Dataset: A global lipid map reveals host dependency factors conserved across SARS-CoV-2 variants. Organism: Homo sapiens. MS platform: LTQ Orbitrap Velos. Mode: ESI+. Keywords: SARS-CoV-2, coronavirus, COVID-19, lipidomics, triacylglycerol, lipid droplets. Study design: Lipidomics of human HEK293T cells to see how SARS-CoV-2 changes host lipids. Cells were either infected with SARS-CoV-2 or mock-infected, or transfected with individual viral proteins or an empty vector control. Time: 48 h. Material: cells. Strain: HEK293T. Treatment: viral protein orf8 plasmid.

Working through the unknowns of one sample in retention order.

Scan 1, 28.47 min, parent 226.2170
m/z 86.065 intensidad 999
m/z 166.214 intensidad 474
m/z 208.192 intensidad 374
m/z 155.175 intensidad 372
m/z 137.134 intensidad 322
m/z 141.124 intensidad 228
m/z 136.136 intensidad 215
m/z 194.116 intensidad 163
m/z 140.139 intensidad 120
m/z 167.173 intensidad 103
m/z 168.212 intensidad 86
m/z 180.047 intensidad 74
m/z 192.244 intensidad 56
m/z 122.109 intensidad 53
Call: Best ion formula, uncertain: C14H28NO+. A better scan would help confirm this. Some main peaks are unassigned, so the spectrum may be mixed.

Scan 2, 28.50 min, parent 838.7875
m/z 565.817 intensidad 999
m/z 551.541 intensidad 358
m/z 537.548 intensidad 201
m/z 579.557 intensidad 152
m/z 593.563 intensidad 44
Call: Best ion formula, uncertain: C52H104NO6+. Some main peaks are unassigned, so the spectrum may be mixed.

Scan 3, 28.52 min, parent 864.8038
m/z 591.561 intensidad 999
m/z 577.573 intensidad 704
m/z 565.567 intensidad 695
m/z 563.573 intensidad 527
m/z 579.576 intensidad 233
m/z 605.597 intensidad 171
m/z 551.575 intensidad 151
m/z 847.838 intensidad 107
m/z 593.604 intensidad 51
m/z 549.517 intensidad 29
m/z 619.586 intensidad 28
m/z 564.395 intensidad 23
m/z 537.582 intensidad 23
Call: Composition C54H106NO6+; not identified further. A better scan would help confirm this.
